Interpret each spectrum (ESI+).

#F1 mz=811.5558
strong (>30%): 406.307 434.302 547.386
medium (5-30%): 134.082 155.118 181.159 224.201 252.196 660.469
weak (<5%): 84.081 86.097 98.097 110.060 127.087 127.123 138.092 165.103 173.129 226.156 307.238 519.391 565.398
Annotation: By mass alone: 155.118 C8H15N2O+, 134.082 C5H12NO3+. RT 9.8 min.

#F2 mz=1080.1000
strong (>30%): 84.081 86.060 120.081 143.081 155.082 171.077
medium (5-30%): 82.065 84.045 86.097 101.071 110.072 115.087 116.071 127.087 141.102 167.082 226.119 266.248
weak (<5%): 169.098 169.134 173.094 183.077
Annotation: By mass alone: 171.077 C7H11N2O3+, 167.082 C8H11N2O2+, 155.082 C7H11N2O2+, 143.081 C6H11N2O2+, 141.102 C7H13N2O+, 127.087 C6H11N2O+, 120.081 C8H10N+, 116.071 C5H10NO2+, 115.087 C5H11N2O+, 110.072 C5H8N3+, 101.071 C4H9N2O+, 86.097 C5H12N+, 86.060 C4H8NO+, 84.081 C5H10N+, 84.045 C4H6NO+, 82.065 C5H8N+. Possible markers: 120.081 (phenylalanine immonium), 86.097 (leucine or isoleucine immonium), 84.081 (lysine or pipecolate immonium). RT 9.2 min.

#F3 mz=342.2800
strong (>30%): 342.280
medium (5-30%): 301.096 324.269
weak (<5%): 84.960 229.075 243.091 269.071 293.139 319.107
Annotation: Tentative composition C23H36NO+. RT 9.2 min.
Fragment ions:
  324.269: C23H34N+ (H2O lost)
  342.280: C23H36NO+ precursor

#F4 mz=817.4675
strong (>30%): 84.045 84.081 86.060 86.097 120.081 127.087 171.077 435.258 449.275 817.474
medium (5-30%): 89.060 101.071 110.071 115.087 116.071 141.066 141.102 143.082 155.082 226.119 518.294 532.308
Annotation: By mass alone: 171.077 C7H11N2O3+, 155.082 C7H11N2O2+, 143.082 C6H11N2O2+, 141.102 C7H13N2O+, 141.066 C6H9N2O2+, 127.087 C6H11N2O+, 120.081 C8H10N+, 116.071 C5H10NO2+, 115.087 C5H11N2O+, 110.071 C5H8N3+, 101.071 C4H9N2O+, 89.060 C4H9O2+, 86.097 C5H12N+, 86.060 C4H8NO+, 84.081 C5H10N+, 84.045 C4H6NO+. Possible markers: 120.081 (phenylalanine immonium), 110.071 (histidine immonium), 86.097 (leucine or isoleucine immonium). RT 8.3 min.

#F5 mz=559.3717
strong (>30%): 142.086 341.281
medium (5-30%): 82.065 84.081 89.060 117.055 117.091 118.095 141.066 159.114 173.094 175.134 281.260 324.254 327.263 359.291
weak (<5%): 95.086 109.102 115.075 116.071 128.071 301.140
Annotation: By mass alone: 142.086 C7H12NO2+, 141.066 C6H9N2O2+, 117.091 C6H13O2+, 117.055 C5H9O3+, 89.060 C4H9O2+, 84.081 C5H10N+, 82.065 C5H8N+. RT 8.6 min.

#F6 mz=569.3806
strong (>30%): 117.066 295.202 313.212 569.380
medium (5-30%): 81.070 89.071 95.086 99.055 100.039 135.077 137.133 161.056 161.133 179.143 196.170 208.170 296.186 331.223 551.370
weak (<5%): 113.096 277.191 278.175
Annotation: C30H53N2O8+; most likely C30H52N2O8 as [M+H]+. No structure assigned. Class: Carboxylic acids and derivatives. RT 9.9 min.
Fragment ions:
  81.070: C6H9+
  89.071: C3H9N2O+
  95.086: C7H11+
  99.055: C4H7N2O+
  100.039: C4H6NO2+
  117.066: C4H9N2O2+
  135.077: C4H11N2O3+
  137.133: C10H17+
  161.056: C5H9N2O4+
  161.133: C12H17+
  179.143: C12H19O+
  196.170: C12H22NO+
  208.170: C13H22NO+
  277.191: C16H25N2O2+
  278.175: C16H24NO3+
  295.202: C16H27N2O3+
  296.186: C16H26NO4+
  313.212: C16H29N2O4+
  331.223: C16H31N2O5+
  551.370: C30H51N2O7+ (H2O lost)
  569.380: C30H53N2O8+ precursor

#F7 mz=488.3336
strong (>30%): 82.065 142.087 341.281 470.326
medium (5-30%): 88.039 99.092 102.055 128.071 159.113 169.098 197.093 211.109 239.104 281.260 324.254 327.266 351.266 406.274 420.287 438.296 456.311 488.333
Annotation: Tentative formulas, best first: C24H46N3O7+ (score 0.57, explains 69%). If right, neutral C24H45N3O7, [M+H]+. Under C24H46N3O7+: fragment formulas: 438.296 C23H40N3O5+, 420.287 C23H38N3O4+, 341.281 C19H37N2O3+, 324.254 C19H34NO3+, 281.260 C17H33N2O+, 239.104 C11H15N2O4+, 197.093 C9H13N2O3+, 169.098 C8H13N2O2+, 159.113 C7H15N2O2+, 142.087 C7H12NO2+, 128.071 C6H10NO2+, 102.055 C4H8NO2+, 99.092 C5H11N2+, 88.039 C3H6NO2+, 82.065 C5H8N+. RT 8.6 min.

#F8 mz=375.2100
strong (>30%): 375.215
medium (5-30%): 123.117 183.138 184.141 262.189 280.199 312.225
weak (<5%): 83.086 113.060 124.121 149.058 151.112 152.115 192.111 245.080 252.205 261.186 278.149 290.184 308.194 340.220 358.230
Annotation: By mass alone: 151.112 C10H15O+, 123.117 C9H15+, 113.060 C6H9O2+, 83.086 C6H11+. RT 8.9 min.

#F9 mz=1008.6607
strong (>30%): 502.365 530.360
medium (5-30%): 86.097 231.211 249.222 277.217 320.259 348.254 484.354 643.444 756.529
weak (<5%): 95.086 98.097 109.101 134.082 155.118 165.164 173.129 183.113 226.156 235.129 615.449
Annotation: Tentatively Surfactin A, CC(C)CCCCCCCC1CC(=O)NC(CCC(=O)O)C(=O)NC(CC(C)C)C(=O)NC(CC(C)C)C(=O)NC(C(C)C)C(=O)NC(CC(=O)O)C(=O)NC(CC(C)C)C(=O)NC(CC(C)C)C(=O)O1 or a related isomer (C51H89N7O13, [M+H]+). RT 9.7 min.
Fragment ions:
  86.097: C5H12N+
  95.086: C7H11+
  98.097: C6H12N+
  155.118: C8H15N2O+
  231.211: C17H27+
  249.222: C17H29O+
  277.217: C18H29O2+
  320.259: C20H34NO2+
  348.254: C21H34NO3+
  484.354: C29H46N3O3+

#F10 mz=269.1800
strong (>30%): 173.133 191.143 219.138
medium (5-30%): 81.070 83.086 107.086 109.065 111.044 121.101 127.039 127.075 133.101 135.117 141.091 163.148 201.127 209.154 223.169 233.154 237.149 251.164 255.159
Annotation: By mass alone: 163.148 C12H19+, 83.086 C6H11+, 81.070 C6H9+. RT 9.5 min.

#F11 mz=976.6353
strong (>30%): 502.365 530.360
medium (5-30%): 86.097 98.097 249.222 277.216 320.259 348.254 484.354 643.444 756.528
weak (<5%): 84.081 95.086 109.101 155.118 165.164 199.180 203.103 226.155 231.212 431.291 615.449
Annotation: By mass alone: 98.097 C6H12N+, 86.097 C5H12N+. RT 9.8 min.

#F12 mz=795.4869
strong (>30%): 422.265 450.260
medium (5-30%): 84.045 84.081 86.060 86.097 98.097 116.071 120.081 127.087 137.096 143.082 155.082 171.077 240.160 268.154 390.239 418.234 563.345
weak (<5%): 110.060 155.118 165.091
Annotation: By mass alone: 171.077 C7H11N2O3+, 155.082 C7H11N2O2+, 143.082 C6H11N2O2+, 137.096 C9H13O+, 127.087 C6H11N2O+, 120.081 C8H10N+, 116.071 C5H10NO2+, 98.097 C6H12N+, 86.097 C5H12N+, 86.060 C4H8NO+, 84.081 C5H10N+, 84.045 C4H6NO+. Possible markers: 86.097 (leucine or isoleucine immonium), 84.081 (lysine or pipecolate immonium). RT 8.3 min.

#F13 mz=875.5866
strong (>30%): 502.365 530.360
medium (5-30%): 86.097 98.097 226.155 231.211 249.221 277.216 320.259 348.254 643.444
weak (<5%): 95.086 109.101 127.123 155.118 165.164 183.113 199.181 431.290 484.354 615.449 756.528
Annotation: A weak lead: LPE O-16:1, C21H44NO6P, [2M+H]+. Another ion of the same compound would help confirm this. RT 9.9 min.
Fragment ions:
  86.097: C5H12N+
  95.086: C7H11+
  98.097: C6H12N+
  155.118: C8H15N2O+
  231.211: C17H27+
  249.221: C17H29O+
  277.216: C18H29O2+
  320.259: C20H34NO2+
  348.254: C21H34NO3+
  502.365: C27H53NO5P+

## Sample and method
Source given for the study: environmental samples
Mass spectrometer: Q Exactive
Sample: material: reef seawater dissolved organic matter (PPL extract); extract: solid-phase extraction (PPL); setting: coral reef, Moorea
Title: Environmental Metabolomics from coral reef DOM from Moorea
